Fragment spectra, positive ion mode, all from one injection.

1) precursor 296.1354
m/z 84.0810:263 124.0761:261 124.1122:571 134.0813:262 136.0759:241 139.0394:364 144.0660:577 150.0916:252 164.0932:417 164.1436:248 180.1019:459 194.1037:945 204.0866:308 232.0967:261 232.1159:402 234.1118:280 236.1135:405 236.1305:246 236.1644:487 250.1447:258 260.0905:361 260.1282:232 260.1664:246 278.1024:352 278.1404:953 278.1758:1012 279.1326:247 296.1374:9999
Losses from the precursor: C2H4O2 to 236.1135, C5H8O4 to 164.0932. Low-mass fragments fit 164.1436 C11H18N+, 164.0932 C7H10N5+, 150.0916 C9H12NO+, 144.0660 C6H10NO3+, 136.0759 C8H10NO+, 134.0813 C5H12NO3+, 124.1122 C8H14N+, 124.0761 C7H10NO+, 84.0810 C5H10N+. Often a marker: 136.0759 (tyrosine immonium), 84.0810 (lysine or pipecolate immonium); isomers are possible. No confident formula. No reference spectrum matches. Elutes at 0.7 min.

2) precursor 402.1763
m/z 99.0442:2011(C5H7O2+) 109.0288:1564(C6H5O2+) 113.0235:1483(C5H5O3+) 127.0394:1964(C6H7O3+) 215.0708:1565(C13H11O3+ (C5H17NO6 lost)) 229.0862:1737 231.1017:1996 257.0812:2327(C15H13O4+ (C3H15NO5 lost)) 259.0963:1856(C15H15O4+ (C3H13NO5 lost)) 261.0760:1825 275.0902:2920 277.1068:1416(C15H17O5+ (C3H11NO4 lost)) 285.1125:1511(C17H17O4+ (CH11NO5 lost)) 293.1020:2091(C15H17O6+ (C3H11NO3 lost)) 303.0870:4882(C16H15O6+ (C2H13NO3 lost)) 303.1231:1638(C17H19O5+ (CH9NO4 lost)) 307.0806:1728(C15H15O7+ (C3H13NO2 lost)) 321.0620:1431 321.0977:5257(C16H17O7+ (C2H11NO2 lost)) 321.1351:1933 331.0821:2520 331.1177:2545(C18H19O6+ (H9NO3 lost)) 339.1075:3427(C16H19O8+ (C2H9NO lost)) 349.0923:6274 349.1297:3949 367.1018:9999 367.1403:2060 385.1108:4324
C18H28NO9+; most likely C18H24O9 as [M+NH4]+. No structure assigned. (p = 0.94). Elutes at 0.8 min.

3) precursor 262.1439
m/z 95.0494:150(C6H7O+ (C9H13NO2 lost)) 97.0650:163(C6H9O+ (C9H11NO2 lost)) 99.0443:157(C5H7O2+ (C10H13NO lost)) 111.0440:162(C6H7O2+ (C9H13NO lost)) 113.0598:120(C6H9O2+ (C9H11NO lost)) 121.0648:238(C8H9O+ (C7H11NO2 lost)) 139.0760:132(C8H11O2+ (C7H9NO lost)) 141.0547:125(C7H9O3+ (C8H11N lost)) 149.0600:132(C9H9O2+ (C6H11NO lost)) 151.0755:117(C9H11O2+ (C6H9NO lost)) 153.0549:161(C8H9O3+ (C7H11N lost)) 163.0755:349(C10H11O2+ (C5H9NO lost)) 167.0704:358(C9H11O3+ (C6H9N lost)) 181.0861:581(C10H13O3+ (C5H7N lost)) 185.0809:152 191.0703:385(C11H11O3+ (C4H9N lost)) 199.0969:160 209.0813:651 209.1164:167 216.1013:221(C13H14NO2+ (C2H6O lost)) 216.1380:152(C14H18NO+ (CH2O2 lost)) 227.0917:1024 227.1278:120 234.1112:135 244.0974:178 244.1345:395 245.1041:316 262.1443:9999(precursor)
The ion is C15H20NO3+. (p = 0.97). Elutes at 2.3 min.
Structure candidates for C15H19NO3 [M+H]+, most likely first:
- 0.16 O=C1C=C2C(CCN3C(=O)CC4CCCCC243)CO1
- 0.84 none of these

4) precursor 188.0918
m/z 82.0290:455(C4H4NO+ (C4H10O3 lost)) 86.0602:1830(C4H8NO+ (C4H6O3 lost)) 96.0445:1531(C5H6NO+ (C3H8O3 lost)) 114.0551:4143(C5H8NO2+ (C3H6O2 lost)) 128.0707:9999(C6H10NO2+ (C2H4O2 lost)) 142.0500:443(C6H8NO3+ (C2H6O lost)) 142.0865:707(C7H12NO2+ (CH2O2 lost)) 146.0813:8666(C6H12NO3+ (C2H2O lost)) 156.0657:4289(C7H10NO3+ (CH4O lost)) 188.0919:1177(precursor)
C8H14NO4+; most likely C8H13NO4 as [M+H]+. No structure assigned. This scan alone may not settle the call. (p = 0.83). Elutes at 2.9 min.
Structure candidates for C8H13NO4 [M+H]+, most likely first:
- 0.08 methyl (2S,4R)-1-acetyl-4-hydroxypyrrolidine-2-carboxylate, COC(=O)C1CC(O)CN1C(C)=O
- 0.06 methyl (Z)-2-acetamido-4-methoxybut-2-enoate, COCC=C(NC(C)=O)C(=O)OC
- 0.86 none of these

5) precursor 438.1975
m/z 79.0545:1152(C6H7+) 81.0337:2096(C5H5O+) 81.0701:1349(C6H9+) 95.0492:1066(C6H7O+) 99.0078:1081(C4H3O3+) 109.0285:3806(C6H5O2+) 109.0650:1462(C7H9O+) 111.0442:2700(C6H7O2+) 137.0598:5253(C8H9O2+) 141.0548:1023(C7H9O3+) 149.0599:1399(C9H9O2+) 153.0550:1003(C8H9O3+) 155.0704:9999(C8H11O3+) 165.0549:1061(C9H9O3+) 167.0705:1409(C9H11O3+) 177.0548:1781(C10H9O3+) 183.0657:1611(C9H11O4+) 185.0811:1119(C9H13O4+) 195.0653:6044(C10H11O4+) 213.0759:5566(C10H13O5+) 227.0908:1038(C11H15O5+) 231.0861:3086(C10H15O6+) 331.1181:2240 349.1286:5371(C18H21O7+ (H11NO4 lost)) 367.1393:7748(C18H23O8+ (H9NO3 lost)) 385.1512:3337 403.1534:1493 421.1606:1130
Ion formula probably C18H32NO11+. (p = 0.75). Elutes at 3.3 min.

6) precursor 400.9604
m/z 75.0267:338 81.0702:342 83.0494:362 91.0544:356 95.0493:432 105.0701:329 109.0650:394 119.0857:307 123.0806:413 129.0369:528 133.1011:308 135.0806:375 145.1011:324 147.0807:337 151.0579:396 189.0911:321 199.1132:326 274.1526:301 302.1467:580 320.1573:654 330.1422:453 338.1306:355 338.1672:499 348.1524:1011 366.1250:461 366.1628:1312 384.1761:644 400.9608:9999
Low-mass fragments fit 145.1011 C11H13+, 135.0806 C9H11O+, 133.1011 C10H13+, 123.0806 C8H11O+, 119.0857 C9H11+, 109.0650 C7H9O+, 105.0701 C8H9+, 95.0493 C6H7O+, 91.0544 C7H7+, 83.0494 C5H7O+, 81.0702 C6H9+. Often a marker: 91.0544 (benzyl or tropylium); isomers are possible. No confident formula. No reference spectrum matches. Elutes at 5.3 min.

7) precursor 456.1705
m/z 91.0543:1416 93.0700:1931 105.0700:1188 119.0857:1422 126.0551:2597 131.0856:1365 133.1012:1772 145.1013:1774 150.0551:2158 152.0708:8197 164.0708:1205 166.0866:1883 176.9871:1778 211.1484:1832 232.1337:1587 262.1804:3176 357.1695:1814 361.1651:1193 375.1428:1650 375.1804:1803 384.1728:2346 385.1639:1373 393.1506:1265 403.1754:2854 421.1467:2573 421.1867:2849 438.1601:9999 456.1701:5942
Losses from the precursor: H2O to 438.1601. Low-mass fragments fit 166.0866 C9H12NO2+, 152.0708 C8H10NO2+, 145.1013 C11H13+, 133.1012 C10H13+, 131.0856 C10H11+, 126.0551 C6H8NO2+, 119.0857 C9H11+, 105.0700 C8H9+, 93.0700 C7H9+, 91.0543 C7H7+. No confident formula. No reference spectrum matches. Elutes at 5.9 min.

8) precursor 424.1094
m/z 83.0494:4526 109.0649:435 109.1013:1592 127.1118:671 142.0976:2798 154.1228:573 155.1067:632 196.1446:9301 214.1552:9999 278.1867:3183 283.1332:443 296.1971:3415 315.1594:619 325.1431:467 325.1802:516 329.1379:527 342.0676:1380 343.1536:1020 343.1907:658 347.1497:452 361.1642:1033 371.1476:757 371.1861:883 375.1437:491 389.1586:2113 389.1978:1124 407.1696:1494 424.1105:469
Low-mass fragments fit 155.1067 C9H15O2+, 154.1228 C9H16NO+, 142.0976 C6H12N3O+, 127.1118 C8H15O+, 109.1013 C8H13+, 83.0494 C5H7O+. Formula candidates: C19H23ClN3O4S+ (score 0.32, explains 60%). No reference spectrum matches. Elutes at 6.4 min.

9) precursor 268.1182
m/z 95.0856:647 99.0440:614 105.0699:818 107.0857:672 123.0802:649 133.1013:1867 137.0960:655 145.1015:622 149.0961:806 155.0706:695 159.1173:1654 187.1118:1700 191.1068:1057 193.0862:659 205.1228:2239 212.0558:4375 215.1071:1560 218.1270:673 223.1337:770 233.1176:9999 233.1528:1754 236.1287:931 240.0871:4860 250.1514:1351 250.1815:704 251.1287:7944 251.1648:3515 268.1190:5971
Ion formula probably C13H18NO5+. This scan alone may not settle the call. Some main peaks are unassigned, so the spectrum may be mixed. Elutes at 7.0 min.

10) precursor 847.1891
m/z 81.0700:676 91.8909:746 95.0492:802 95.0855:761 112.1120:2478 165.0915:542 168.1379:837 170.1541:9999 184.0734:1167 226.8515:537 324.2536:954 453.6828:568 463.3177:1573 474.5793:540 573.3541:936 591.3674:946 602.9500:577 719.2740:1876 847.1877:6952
Low-mass fragments fit 170.1541 C10H20NO+, 165.0915 C10H13O2+, 112.1120 C7H14N+, 95.0855 C7H11+, 95.0492 C6H7O+, 81.0700 C6H9+. No confident formula. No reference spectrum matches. Elutes at 7.4 min.

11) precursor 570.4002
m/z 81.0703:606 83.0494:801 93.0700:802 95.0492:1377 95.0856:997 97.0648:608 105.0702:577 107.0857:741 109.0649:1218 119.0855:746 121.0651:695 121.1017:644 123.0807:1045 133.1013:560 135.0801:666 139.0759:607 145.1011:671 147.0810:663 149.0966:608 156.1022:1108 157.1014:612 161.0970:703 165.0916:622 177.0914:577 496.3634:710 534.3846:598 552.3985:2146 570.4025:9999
Low-mass fragments fit 165.0916 C10H13O2+, 157.1014 C12H13+, 156.1022 C8H14NO2+, 149.0966 C10H13O+, 145.1011 C11H13+, 139.0759 C8H11O2+, 133.1013 C10H13+, 123.0807 C8H11O+, 121.1017 C9H13+, 121.0651 C8H9O+, 119.0855 C9H11+, 109.0649 C7H9O+, 107.0857 C8H11+, 105.0702 C8H9+, 97.0648 C6H9O+, 95.0856 C7H11+, 95.0492 C6H7O+, 93.0700 C7H9+, 83.0494 C5H7O+, 81.0703 C6H9+. No confident formula. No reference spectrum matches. Elutes at 7.5 min.

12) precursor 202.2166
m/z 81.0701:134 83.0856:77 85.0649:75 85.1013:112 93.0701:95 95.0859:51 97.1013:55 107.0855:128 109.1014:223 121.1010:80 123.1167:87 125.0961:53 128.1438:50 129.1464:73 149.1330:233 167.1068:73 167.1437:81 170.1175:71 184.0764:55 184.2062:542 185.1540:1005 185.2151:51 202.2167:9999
C12H28NO+; most likely C12H27NO as [M+H]+. No structure assigned. Elutes at 7.5 min.

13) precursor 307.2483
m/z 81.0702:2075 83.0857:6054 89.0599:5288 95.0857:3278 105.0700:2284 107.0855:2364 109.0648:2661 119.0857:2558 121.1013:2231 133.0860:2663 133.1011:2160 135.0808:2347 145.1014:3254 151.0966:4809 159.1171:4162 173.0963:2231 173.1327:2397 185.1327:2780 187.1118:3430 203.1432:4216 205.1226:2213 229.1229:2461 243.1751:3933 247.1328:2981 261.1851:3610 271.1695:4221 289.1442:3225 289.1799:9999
Low-mass fragments fit 151.0966 C6H15O4+, 133.0860 C6H13O3+, 107.0855 C8H11+, 105.0700 C8H9+, 95.0857 C7H11+, 89.0599 C4H9O2+, 83.0857 C6H11+, 81.0702 C6H9+. Often a marker: 133.0860 (polyethylene glycol unit), 89.0599 (polyethylene glycol unit); isomers are possible. No confident formula. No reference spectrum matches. Elutes at 7.6 min.

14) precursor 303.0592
m/z 81.0702:1123(C6H9+) 95.0856:1060(C7H11+) 107.0857:1573(C8H11+ (C5H9BrO3 lost)) 109.1013:7109(C8H13+ (C5H7BrO3 lost)) 121.1012:1227(C9H13+ (C4H7BrO3 lost)) 123.1169:5644(C9H15+ (C4H5BrO3 lost)) 145.1014:1133(C11H13+ (C2H7BrO3 lost)) 157.1013:813(C12H13+ (CH7BrO3 lost)) 159.1167:772(C12H15+ (CH5BrO3 lost)) 162.9390:9999(C4H4BrO2+ (C9H16O lost)) 173.0963:855(C12H13O+ (CH7BrO2 lost)) 176.1070:3342 187.1120:928(C13H15O+ (H5BrO2 lost)) 202.9699:893(C7H8BrO2+ (C6H12O lost)) 214.1591:1645 215.1429:793 223.1647:1034 228.9864:2998(C9H10BrO2+ (C4H10O lost)) 229.1823:3567 230.1721:5595 232.1697:2182 243.1375:1034 256.2061:1039 257.1537:1456 285.0488:8876(C13H18BrO2+ (H2O lost)) 285.1487:1599 285.1845:771 294.1283:2671
C13H20BrO3+; most likely C13H19BrO3 as [M+H]+. No structure assigned. (p = 0.89). Elutes at 7.7 min.

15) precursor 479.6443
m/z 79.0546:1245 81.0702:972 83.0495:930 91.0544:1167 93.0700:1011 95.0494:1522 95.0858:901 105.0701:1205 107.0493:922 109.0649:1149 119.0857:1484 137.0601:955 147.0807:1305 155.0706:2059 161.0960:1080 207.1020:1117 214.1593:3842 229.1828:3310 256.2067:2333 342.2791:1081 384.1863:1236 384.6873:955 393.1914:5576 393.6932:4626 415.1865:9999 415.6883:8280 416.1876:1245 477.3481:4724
Low-mass fragments fit 155.0706 C8H11O3+, 137.0601 C8H9O2+, 119.0857 C9H11+, 109.0649 C7H9O+, 107.0493 C7H7O+, 105.0701 C8H9+, 95.0858 C7H11+, 95.0494 C6H7O+, 93.0700 C7H9+, 91.0544 C7H7+, 83.0495 C5H7O+, 81.0702 C6H9+, 79.0546 C6H7+. No confident formula. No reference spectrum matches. Elutes at 7.7 min.

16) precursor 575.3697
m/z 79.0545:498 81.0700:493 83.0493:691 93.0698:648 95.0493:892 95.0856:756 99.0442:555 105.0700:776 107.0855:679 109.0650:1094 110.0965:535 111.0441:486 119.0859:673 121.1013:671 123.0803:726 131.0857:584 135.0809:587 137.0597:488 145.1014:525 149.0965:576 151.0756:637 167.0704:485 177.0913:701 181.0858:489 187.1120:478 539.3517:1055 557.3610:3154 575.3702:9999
Low-mass fragments fit 167.0704 C9H11O3+, 151.0756 C9H11O2+, 149.0965 C10H13O+, 145.1014 C11H13+, 137.0597 C8H9O2+, 135.0809 C9H11O+, 131.0857 C10H11+, 123.0803 C8H11O+, 121.1013 C9H13+, 119.0859 C9H11+, 111.0441 C6H7O2+, 110.0965 C7H12N+, 109.0650 C7H9O+, 107.0855 C8H11+, 105.0700 C8H9+, 99.0442 C5H7O2+, 95.0856 C7H11+, 95.0493 C6H7O+, 93.0698 C7H9+, 83.0493 C5H7O+, 81.0700 C6H9+, 79.0545 C6H7+. No confident formula. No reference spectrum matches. Elutes at 7.8 min.

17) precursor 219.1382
m/z 91.0542:1564(C7H7+ (C7H12O2 lost)) 95.0491:1653(C6H7O+ (C8H12O lost)) 105.0337:8490(C7H5O+ (C7H14O lost)) 105.0700:2376(C8H9+ (C6H10O2 lost)) 107.0856:1779(C8H11+ (C6H8O2 lost)) 117.0699:1502(C9H9+ (C5H10O2 lost)) 119.0856:2156(C9H11+ (C5H8O2 lost)) 121.0648:1357(C8H9O+ (C6H10O lost)) 121.1013:1877(C9H13+ (C5H6O2 lost)) 131.0856:3429(C10H11+ (C4H8O2 lost)) 133.1010:1704(C10H13+ (C4H6O2 lost)) 135.0806:1666(C9H11O+ (C5H8O lost)) 145.1013:4316(C11H13+ (C3H6O2 lost)) 149.0961:2299(C10H13O+ (C4H6O lost)) 151.0755:1406(C9H11O2+ (C5H8 lost)) 157.1010:1446(C12H13+ (C2H6O2 lost)) 159.0807:3653(C11H11O+ (C3H8O lost)) 159.1171:4744(C12H15+ (C2H4O2 lost)) 161.0966:2117(C11H13O+ (C3H6O lost)) 173.0964:5734(C12H13O+ (C2H6O lost)) 173.1328:3622(C13H17+ (CH2O2 lost)) 175.1123:1603(C12H15O+ (C2H4O lost)) 177.0914:2633(C11H13O2+ (C3H6 lost)) 191.1070:2016(C12H15O2+ (C2H4 lost)) 191.1431:6414(C13H19O+ (CO lost)) 201.0912:9181 201.1277:3883(C14H17O+ (H2O lost)) 219.1361:9999(precursor)
The ion is C14H19O2+. (p = 1.00). Elutes at 8.2 min.

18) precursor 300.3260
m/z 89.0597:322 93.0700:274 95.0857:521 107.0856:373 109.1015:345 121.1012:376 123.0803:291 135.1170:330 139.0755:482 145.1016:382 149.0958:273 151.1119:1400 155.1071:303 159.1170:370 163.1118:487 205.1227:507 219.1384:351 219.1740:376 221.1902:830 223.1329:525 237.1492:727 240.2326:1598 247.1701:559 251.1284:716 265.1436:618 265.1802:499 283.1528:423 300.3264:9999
Low-mass fragments fit 95.0857 C7H11+, 93.0700 C7H9+, 89.0597 C4H9O2+. Often a marker: 89.0597 (polyethylene glycol unit); isomers are possible. No confident formula. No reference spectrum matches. Elutes at 8.2 min.

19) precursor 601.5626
m/z 79.0544:411(C6H7+) 81.0701:559(C6H9+) 83.0494:519(C5H7O+) 93.0700:549(C7H9+) 95.0493:753(C6H7O+) 97.0651:432(C6H9O+) 105.0701:558(C8H9+) 107.0857:618(C8H11+) 109.0650:878(C7H9O+) 109.1014:671(C8H13+) 119.0856:480(C9H11+) 121.1016:494(C9H13+) 123.0803:614(C8H11O+) 135.0804:521(C9H11O+) 137.0961:472(C9H13O+) 145.1015:518(C11H13+) 149.0963:455(C10H13O+) 151.0755:549(C9H11O2+) 163.1120:407(C11H15O+) 165.0911:437(C10H13O2+) 177.0915:422(C11H13O2+) 240.2326:9999(C15H30NO+) 301.2855:4450(C17H37N2O2+) 569.3593:1517
Ion formula probably C34H73N4O4+. (p = 0.78). Elutes at 8.2 min.
Structure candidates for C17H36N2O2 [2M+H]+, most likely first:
- 0.30 lauramidopropyl dimethylamine oxide, CCCCCCCCCCCC(=O)NCCC[N+](C)(C)[O-]
- 0.70 none of these

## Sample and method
Source given for the study: Ocean Environmental Samples
Instrument: Q Exactive
Method: Q Exactive LC-MS
Data set: 220420 PlumesBlooms EnvMetabOrbi
MassIVE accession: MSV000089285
